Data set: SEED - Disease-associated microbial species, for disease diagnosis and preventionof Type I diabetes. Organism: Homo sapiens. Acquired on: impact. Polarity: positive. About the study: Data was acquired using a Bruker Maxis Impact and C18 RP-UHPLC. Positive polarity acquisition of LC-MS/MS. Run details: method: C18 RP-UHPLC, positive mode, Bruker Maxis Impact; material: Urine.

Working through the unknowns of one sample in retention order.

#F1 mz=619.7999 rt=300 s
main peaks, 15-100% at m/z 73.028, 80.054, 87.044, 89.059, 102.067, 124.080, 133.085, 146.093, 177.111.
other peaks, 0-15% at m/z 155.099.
Low-mass fragments fit 89.059 C4H9O2+, 87.044 C4H7O2+, 73.028 C3H5O2+. Possible markers: 89.059 (polyethylene glycol unit).

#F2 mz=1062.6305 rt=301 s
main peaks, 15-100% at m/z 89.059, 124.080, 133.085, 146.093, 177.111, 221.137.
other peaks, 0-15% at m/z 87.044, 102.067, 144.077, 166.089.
Low-mass fragments fit 89.059 C4H9O2+, 87.044 C4H7O2+. Possible markers: 89.059 (polyethylene glycol unit).

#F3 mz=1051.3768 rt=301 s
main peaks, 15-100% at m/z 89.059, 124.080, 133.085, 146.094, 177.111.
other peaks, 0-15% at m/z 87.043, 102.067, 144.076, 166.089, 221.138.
Low-mass fragments fit 89.059 C4H9O2+, 87.043 C4H7O2+. Possible markers: 89.059 (polyethylene glycol unit).

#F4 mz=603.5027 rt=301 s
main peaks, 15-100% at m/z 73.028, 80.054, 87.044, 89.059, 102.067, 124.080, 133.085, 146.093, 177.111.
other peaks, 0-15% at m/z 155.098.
Low-mass fragments fit 89.059 C4H9O2+, 87.044 C4H7O2+, 73.028 C3H5O2+. Possible markers: 89.059 (polyethylene glycol unit).

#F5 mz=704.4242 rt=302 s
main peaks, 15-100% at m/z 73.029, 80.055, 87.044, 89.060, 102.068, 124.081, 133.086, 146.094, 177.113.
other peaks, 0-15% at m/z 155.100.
Low-mass fragments fit 89.060 C4H9O2+, 87.044 C4H7O2+, 73.029 C3H5O2+. Possible markers: 89.060 (polyethylene glycol unit).

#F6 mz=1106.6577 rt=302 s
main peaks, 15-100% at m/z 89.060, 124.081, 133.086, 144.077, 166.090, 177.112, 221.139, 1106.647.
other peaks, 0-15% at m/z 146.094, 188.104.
Low-mass fragments fit 89.060 C4H9O2+. Possible markers: 89.060 (polyethylene glycol unit).

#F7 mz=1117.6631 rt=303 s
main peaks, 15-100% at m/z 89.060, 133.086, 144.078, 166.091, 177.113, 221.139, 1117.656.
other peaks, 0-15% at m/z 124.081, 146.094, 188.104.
Low-mass fragments fit 89.060 C4H9O2+. Possible markers: 89.060 (polyethylene glycol unit).

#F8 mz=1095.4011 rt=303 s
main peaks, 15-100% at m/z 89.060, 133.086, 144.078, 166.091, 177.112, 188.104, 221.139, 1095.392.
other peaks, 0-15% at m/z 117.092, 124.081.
Low-mass fragments fit 89.060 C4H9O2+. Possible markers: 89.060 (polyethylene glycol unit).

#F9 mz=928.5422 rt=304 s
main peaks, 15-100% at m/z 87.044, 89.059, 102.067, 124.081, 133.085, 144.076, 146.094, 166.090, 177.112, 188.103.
Low-mass fragments fit 89.059 C4H9O2+, 87.044 C4H7O2+. Possible markers: 89.059 (polyethylene glycol unit).

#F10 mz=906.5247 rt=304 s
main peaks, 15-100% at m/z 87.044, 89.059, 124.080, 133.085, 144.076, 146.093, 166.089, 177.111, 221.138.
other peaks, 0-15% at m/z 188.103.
Low-mass fragments fit 89.059 C4H9O2+, 87.044 C4H7O2+. Possible markers: 89.059 (polyethylene glycol unit).

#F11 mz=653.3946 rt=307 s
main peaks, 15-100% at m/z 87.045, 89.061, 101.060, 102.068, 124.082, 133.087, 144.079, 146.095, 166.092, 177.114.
Low-mass fragments fit 89.061 C4H9O2+, 87.045 C4H7O2+. Possible markers: 89.061 (polyethylene glycol unit).

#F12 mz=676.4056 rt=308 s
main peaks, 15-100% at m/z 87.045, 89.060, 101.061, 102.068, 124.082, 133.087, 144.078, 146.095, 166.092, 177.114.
Low-mass fragments fit 89.060 C4H9O2+, 87.045 C4H7O2+. Possible markers: 89.060 (polyethylene glycol unit).

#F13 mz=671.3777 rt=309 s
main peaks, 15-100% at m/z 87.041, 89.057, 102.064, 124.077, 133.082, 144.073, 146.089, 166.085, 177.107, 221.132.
Low-mass fragments fit 124.077 C7H10NO+, 102.064 C3H8N3O+.

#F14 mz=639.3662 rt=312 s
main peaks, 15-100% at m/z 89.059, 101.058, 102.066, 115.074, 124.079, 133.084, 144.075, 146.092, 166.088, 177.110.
Low-mass fragments fit 89.059 C4H9O2+. Possible markers: 89.059 (polyethylene glycol unit).

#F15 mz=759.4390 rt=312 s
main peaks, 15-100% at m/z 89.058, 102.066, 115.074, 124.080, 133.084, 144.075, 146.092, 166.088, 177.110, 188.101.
Low-mass fragments fit 144.075 C5H10N3O2+, 89.058 C4H9O2+. Possible markers: 89.058 (polyethylene glycol unit).

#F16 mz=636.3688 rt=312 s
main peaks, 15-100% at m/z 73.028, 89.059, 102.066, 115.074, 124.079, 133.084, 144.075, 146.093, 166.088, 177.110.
Low-mass fragments fit 89.059 C4H9O2+, 73.028 C3H5O2+. Possible markers: 89.059 (polyethylene glycol unit).

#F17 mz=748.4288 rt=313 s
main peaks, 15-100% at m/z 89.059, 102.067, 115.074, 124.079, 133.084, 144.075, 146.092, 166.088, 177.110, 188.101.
Low-mass fragments fit 89.059 C4H9O2+. Possible markers: 89.059 (polyethylene glycol unit).

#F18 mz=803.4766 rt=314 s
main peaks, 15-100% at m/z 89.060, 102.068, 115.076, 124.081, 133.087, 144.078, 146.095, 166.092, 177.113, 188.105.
Low-mass fragments fit 89.060 C4H9O2+. Possible markers: 89.060 (polyethylene glycol unit).

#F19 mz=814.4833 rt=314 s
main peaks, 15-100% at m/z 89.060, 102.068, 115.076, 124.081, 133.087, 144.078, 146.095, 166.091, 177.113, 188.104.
Low-mass fragments fit 89.060 C4H9O2+. Possible markers: 89.060 (polyethylene glycol unit).

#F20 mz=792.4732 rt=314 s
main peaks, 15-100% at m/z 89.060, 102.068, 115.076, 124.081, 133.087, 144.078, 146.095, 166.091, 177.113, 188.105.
Low-mass fragments fit 89.060 C4H9O2+. Possible markers: 89.060 (polyethylene glycol unit).

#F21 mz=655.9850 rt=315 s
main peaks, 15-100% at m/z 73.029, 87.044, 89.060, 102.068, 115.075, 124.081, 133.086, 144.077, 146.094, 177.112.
Low-mass fragments fit 89.060 C4H9O2+, 87.044 C4H7O2+, 73.029 C3H5O2+. Possible markers: 89.060 (polyethylene glycol unit).

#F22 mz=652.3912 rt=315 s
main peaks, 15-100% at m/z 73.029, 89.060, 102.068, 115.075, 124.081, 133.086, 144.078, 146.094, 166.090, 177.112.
Low-mass fragments fit 89.060 C4H9O2+, 73.029 C3H5O2+. Possible markers: 89.060 (polyethylene glycol unit).

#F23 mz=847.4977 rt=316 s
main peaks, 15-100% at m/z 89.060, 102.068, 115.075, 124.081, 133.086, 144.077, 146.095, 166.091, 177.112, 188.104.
Low-mass fragments fit 89.060 C4H9O2+. Possible markers: 89.060 (polyethylene glycol unit).

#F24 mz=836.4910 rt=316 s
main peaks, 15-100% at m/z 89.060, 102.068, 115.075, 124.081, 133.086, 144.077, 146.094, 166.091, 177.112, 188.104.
Low-mass fragments fit 89.060 C4H9O2+. Possible markers: 89.060 (polyethylene glycol unit).

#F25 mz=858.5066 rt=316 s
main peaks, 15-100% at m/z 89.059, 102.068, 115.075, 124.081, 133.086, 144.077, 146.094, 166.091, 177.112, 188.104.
Low-mass fragments fit 89.059 C4H9O2+. Possible markers: 89.059 (polyethylene glycol unit).

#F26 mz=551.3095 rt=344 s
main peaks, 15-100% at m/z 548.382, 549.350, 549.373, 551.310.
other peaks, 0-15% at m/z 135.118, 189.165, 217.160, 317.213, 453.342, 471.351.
Low-mass fragments fit 135.118 C10H15+.

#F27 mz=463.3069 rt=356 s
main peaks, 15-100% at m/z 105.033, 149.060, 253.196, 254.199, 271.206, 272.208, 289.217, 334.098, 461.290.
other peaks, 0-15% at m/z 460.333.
Ion formula probably C27H43O6+. Confidence 0.54.
Peaks:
- 289.217 C19H29O2+
- 271.206 C19H27O+
- 253.196 C19H25+
- 149.060 C9H9O2+
- 105.033 C7H5O+

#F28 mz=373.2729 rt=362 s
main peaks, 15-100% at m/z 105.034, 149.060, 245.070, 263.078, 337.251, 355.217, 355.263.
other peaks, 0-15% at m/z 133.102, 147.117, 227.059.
Ion formula probably C24H37O3+. Likely class: Steroids and steroid derivatives. Confidence 0.80.
Peaks:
- 355.263 C24H35O2+ (loss of H2O)
- 337.251 C24H33O+ (loss of 2 H2O)
- 149.060 C9H9O2+
- 147.117 C11H15+
- 133.102 C10H13+
- 105.034 C7H5O+

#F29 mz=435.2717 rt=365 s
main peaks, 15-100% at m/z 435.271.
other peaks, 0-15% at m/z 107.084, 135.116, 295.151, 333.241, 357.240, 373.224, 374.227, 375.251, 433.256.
Tentative formulas, best first: C20H39N2O8+ 0.12. Neutral losses: C2H4O2 to 375.251.

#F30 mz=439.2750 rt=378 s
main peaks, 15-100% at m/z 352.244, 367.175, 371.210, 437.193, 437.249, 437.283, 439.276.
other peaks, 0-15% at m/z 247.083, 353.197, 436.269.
Ion formula probably C21H40N2NaO6+. This ion alone may not settle the call. Confidence 0.73.

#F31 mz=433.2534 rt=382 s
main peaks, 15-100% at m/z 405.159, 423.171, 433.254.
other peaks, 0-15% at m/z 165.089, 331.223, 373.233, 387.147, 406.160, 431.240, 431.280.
Neutral losses: C2H4O2 to 373.233.

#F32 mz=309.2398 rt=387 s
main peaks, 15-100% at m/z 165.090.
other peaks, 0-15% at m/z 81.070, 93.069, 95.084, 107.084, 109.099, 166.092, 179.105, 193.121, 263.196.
The ion is C19H33O3+. A better scan would help confirm this. Confidence 0.95.
Peaks:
- 193.121 C12H17O2+
- 179.105 C11H15O2+
- 165.090 C10H13O2+
- 95.084 C7H11+
- 93.069 C7H9+
- 81.070 C6H9+

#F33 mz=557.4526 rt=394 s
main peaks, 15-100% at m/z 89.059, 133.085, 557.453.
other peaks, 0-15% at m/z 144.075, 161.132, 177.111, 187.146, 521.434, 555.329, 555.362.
Ion formula probably C36H61O4+. A better scan would help confirm this. Confidence 0.86.
Peaks:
- 557.453 C36H61O4+ precursor
- 521.434 C36H57O2+ (loss of 2 H2O)
- 187.146 C14H19+
- 161.132 C12H17+

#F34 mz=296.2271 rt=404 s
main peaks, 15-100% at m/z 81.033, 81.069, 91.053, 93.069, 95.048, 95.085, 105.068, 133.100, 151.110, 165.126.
Tentatively the lipid FA 18:3;O (C18H30O3, [M+H]+). The selected precursor is its M+1 isotope peak. Confidence 0.60.
